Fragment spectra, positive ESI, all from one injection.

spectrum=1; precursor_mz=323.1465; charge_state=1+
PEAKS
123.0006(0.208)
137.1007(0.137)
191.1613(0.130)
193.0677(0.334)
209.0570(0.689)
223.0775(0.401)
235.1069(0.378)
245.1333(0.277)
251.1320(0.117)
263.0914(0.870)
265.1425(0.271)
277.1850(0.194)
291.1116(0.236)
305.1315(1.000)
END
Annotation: Ion formula probably C15H24NaO6+. Elutes at 2.8 min.

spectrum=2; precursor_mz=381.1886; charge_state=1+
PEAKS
123.0418(0.088) "C5H8NaO2+"
137.0576(0.048) "C6H10NaO2+"
179.1048(0.042) "C9H16NaO2+"
181.0841(0.041) "C8H14NaO3+"
193.0840(0.053) "C9H14NaO3+"
193.1205(0.036) "C10H18NaO2+"
209.0789(0.176) "C9H14NaO4+"
223.0943(0.047) "C10H16NaO4+"
237.1104(0.034) "C11H18NaO4+"
267.1208(0.193) "C12H20NaO5+"
281.1370(0.045) "C13H22NaO5+"
293.1363(0.040) "C14H22NaO5+"
321.1304(0.037) "C15H22NaO6+"
381.1880(1.000) "C18H30NaO7+ (precursor)"
END
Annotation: Likely formula C18H30O7 ([M+Na]+, ion C18H30NaO7+). Confidence 0.86. Elutes at 2.9 min.

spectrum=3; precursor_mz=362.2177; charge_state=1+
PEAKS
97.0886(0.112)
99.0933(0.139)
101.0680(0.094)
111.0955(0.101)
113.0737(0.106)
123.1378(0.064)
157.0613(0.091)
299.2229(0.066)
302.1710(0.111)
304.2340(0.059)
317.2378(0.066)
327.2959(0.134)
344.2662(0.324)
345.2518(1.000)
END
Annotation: Ion formula probably C17H32NO7+. This scan alone may not settle the call. Elutes at 2.9 min.

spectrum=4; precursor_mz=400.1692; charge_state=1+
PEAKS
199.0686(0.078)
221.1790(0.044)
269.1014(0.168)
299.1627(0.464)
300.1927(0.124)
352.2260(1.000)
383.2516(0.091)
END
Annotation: The ion is C21H26N3O3S+. This scan alone may not settle the call. Elutes at 3.0 min.

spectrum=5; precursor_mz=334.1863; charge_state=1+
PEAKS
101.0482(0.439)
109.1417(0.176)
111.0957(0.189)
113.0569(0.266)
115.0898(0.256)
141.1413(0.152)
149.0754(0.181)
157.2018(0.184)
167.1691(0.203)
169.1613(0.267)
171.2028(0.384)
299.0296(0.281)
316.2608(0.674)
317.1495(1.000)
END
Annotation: The ion is C15H28NO7+. This scan alone may not settle the call. Much of the strong signal is not assigned to this ion. Elutes at 3.0 min.

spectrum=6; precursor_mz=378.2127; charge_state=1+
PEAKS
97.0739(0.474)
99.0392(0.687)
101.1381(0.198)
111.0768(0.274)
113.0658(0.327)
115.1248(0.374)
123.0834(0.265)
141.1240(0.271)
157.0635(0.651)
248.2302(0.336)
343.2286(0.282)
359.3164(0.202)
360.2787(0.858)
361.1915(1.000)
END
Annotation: Ion formula probably C17H32NO8+. This scan alone may not settle the call. Elutes at 3.0 min.

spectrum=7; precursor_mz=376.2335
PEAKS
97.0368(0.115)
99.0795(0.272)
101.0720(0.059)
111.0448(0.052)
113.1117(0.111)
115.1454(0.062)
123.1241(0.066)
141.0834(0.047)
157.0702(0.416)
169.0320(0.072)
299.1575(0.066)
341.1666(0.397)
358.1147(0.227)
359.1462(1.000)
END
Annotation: Ion formula probably C18H34NO7+. This scan alone may not settle the call. Much of the strong signal is not assigned to this ion. Elutes at 3.1 min.

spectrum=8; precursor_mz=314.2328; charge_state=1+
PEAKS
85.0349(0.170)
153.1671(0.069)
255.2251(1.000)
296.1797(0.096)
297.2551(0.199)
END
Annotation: Ion formula probably C17H32NO4+. This scan alone may not settle the call. Elutes at 3.2 min.

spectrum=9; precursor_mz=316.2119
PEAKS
102.0913(0.009) "C5H12NO+"
159.0650(0.010) "C7H11O4+"
176.0920(0.064) "C7H14NO4+"
216.1234(0.218) "C10H18NO4+"
256.1626(0.018)
257.1762(0.018)
260.1494(0.010) "C12H22NO5+"
316.2125(1.000) "C16H30NO5+ (precursor)"
END
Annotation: Likely formula C16H29NO5 ([M+H]+, ion C16H30NO5+). Confidence 0.77. Elutes at 3.2 min.
Possible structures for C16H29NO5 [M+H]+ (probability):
  COC(=O)CCC(=O)OCCN1C(C)(C)CC(O)CC1(C)C 37%
  C=C(CC(=O)OC)OOCCN1C(C)(C)CC(O)CC1(C)C 17%
  something else 46%

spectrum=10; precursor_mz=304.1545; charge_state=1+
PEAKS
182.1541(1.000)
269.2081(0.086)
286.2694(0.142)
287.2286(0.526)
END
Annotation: Ion formula probably C17H22NO4+. Elutes at 3.2 min.

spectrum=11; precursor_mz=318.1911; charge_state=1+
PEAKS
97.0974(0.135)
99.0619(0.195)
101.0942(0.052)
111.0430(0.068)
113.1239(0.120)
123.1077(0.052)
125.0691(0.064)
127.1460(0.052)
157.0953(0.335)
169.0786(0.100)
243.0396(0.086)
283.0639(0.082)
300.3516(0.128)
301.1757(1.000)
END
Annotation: The ion is C15H28NO6+. This scan alone may not settle the call. Much of the strong signal is not assigned to this ion. Elutes at 3.3 min.

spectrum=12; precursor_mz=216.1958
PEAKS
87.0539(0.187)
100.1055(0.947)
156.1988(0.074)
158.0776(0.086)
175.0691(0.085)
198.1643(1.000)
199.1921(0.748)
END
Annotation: Ion formula probably C12H26NO2+. Elutes at 3.3 min.

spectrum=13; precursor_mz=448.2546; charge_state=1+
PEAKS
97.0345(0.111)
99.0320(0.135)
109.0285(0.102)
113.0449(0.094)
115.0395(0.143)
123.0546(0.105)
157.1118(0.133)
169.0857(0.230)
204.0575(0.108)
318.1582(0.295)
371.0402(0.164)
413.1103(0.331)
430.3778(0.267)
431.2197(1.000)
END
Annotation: Ion formula probably C21H38NO9+. This scan alone may not settle the call. Much of the strong signal is not assigned to this ion. Elutes at 3.4 min.

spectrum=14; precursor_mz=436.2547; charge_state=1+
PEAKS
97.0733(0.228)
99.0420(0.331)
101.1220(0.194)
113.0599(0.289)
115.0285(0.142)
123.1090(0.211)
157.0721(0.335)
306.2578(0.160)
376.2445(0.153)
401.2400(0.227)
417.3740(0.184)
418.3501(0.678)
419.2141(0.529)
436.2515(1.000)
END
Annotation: Ion formula probably C20H38NO9+. This scan alone may not settle the call. Elutes at 3.4 min.

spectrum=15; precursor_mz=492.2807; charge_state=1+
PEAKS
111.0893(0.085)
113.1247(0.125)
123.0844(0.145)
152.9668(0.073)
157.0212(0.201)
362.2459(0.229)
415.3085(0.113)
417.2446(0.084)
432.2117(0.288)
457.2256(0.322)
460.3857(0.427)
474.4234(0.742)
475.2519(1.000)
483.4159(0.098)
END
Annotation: The ion is C23H42NO10+. This scan alone may not settle the call. Elutes at 3.4 min.

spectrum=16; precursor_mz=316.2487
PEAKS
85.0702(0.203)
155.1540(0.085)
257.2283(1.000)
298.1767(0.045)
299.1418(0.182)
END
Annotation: Ion formula probably C17H34NO4+. This scan alone may not settle the call. Elutes at 3.4 min.

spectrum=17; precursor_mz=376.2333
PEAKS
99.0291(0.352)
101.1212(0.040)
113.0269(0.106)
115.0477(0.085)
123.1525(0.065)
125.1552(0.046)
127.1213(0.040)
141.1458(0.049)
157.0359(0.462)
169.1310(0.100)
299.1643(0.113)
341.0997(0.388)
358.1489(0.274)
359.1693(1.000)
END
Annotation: Ion formula probably C18H34NO7+. This scan alone may not settle the call. Much of the strong signal is not assigned to this ion. Elutes at 3.5 min.

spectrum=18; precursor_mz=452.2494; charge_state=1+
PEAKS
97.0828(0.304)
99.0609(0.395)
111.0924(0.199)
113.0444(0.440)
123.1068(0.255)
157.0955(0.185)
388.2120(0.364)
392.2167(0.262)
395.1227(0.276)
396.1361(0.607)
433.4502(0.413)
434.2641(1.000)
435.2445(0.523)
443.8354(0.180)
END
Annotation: Small ions: 111.0924 C6H11N2+. No formula scored well. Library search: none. Elutes at 3.5 min.

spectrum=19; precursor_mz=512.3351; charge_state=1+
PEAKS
104.1070(0.364) "C5H14NO+"
184.0737(1.000) "C5H15NO4P+"
494.3253(0.109) "C24H49NO7P+"
512.3354(0.353) "C24H51NO8P+ (precursor)"
END
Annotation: A weak lead: LPC 16:0;O, C24H50NO8P, [M+H]+. Confidence 0.99. Elutes at 3.7 min.

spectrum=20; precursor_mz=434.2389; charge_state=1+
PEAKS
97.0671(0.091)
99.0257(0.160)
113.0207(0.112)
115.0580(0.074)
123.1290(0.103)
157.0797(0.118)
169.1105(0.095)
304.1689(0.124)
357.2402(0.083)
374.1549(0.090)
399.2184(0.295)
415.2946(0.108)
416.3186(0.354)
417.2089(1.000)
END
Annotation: Ion formula probably C20H36NO9+. This scan alone may not settle the call. Elutes at 3.7 min.

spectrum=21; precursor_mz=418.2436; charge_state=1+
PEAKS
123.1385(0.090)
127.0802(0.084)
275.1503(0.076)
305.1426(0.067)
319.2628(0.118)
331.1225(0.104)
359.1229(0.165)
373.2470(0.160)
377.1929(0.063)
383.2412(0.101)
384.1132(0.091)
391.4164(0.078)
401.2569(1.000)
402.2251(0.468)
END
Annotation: The ion is C20H36NO8+. This scan alone may not settle the call. Much of the strong signal is not assigned to this ion. Elutes at 3.7 min.

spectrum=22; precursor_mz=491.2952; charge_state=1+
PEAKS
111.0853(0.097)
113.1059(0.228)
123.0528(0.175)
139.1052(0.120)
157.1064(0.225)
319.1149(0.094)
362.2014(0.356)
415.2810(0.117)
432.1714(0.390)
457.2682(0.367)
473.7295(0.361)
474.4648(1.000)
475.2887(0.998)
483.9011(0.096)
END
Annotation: No formula scored well. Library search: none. Elutes at 3.8 min.

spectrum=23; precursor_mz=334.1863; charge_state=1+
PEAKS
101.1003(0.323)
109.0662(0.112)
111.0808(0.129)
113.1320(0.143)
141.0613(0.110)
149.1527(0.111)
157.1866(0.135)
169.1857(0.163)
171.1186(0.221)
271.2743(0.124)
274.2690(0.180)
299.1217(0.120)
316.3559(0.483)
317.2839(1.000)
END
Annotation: The ion is C15H28NO7+. This scan alone may not settle the call. Much of the strong signal is not assigned to this ion. Elutes at 3.8 min.

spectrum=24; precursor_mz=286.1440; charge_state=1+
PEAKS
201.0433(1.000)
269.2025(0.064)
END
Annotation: The ion is C17H20NO3+. This scan alone may not settle the call. Elutes at 4.0 min.

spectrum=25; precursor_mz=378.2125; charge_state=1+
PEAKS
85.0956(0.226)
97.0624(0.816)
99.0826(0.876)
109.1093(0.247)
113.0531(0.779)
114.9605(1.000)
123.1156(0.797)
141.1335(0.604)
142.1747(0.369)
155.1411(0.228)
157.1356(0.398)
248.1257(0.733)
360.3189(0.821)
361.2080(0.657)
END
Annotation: Ion formula probably C17H32NO8+. This scan alone may not settle the call. Elutes at 4.2 min.

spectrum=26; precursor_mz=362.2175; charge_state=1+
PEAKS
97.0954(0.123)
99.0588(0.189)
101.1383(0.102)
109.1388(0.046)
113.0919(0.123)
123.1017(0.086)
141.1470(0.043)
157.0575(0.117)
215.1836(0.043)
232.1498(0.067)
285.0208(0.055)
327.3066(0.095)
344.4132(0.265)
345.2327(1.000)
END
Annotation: The ion is C17H32NO7+. This scan alone may not settle the call. Much of the strong signal is not assigned to this ion. Elutes at 4.2 min.

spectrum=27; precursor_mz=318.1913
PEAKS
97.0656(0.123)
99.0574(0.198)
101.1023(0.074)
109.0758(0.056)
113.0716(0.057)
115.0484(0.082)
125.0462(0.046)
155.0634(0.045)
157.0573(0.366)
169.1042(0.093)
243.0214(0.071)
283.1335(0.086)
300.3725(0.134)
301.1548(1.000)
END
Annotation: The ion is C15H28NO6+. This scan alone may not settle the call. Elutes at 4.2 min.

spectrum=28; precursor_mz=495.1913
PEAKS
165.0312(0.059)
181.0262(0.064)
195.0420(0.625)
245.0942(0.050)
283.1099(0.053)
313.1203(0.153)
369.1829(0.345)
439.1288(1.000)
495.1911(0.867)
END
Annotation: Mass differences fit C4H8 to 439.1288. Candidate ion formulas, none certain: C21H37O9P2+, score 0.83. The first would be C21H36O9P2 as [M+H]+. Assuming C21H37O9P2+: main product ions: 439.1288 C17H29O9P2+, 369.1829 C19H30O5P+, 313.1203 C15H22O5P+, 283.1099 C14H20O4P+, 245.0942 C11H18O4P+, 195.0420 C6H12O5P+, 181.0262 C5H10O5P+, 165.0312 C5H10O4P+. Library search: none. Elutes at 4.3 min.

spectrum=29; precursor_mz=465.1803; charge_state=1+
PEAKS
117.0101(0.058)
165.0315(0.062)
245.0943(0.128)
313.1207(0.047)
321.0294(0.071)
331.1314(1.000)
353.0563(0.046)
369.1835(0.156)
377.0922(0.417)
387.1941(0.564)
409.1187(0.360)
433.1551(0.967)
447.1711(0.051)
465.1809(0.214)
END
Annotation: Mass differences fit CH4O to 433.1551, C4H8 to 409.1187. Candidate ion formulas, none certain: C20H35O8P2+, score 0.66. The first would be C20H34O8P2 as [M+H]+. Assuming C20H35O8P2+: main product ions: 447.1711 C20H33O7P2+, 433.1551 C19H31O7P2+, 409.1187 C16H27O8P2+, 377.0922 C15H23O7P2+, 369.1835 C19H30O5P+, 353.0563 C12H19O8P2+, 321.0294 C11H15O7P2+, 313.1207 C15H22O5P+, 245.0943 C11H18O4P+, 165.0315 C5H10O4P+. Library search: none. Elutes at 4.3 min.

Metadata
Acquired on: LTQ Velos ETD
Sample: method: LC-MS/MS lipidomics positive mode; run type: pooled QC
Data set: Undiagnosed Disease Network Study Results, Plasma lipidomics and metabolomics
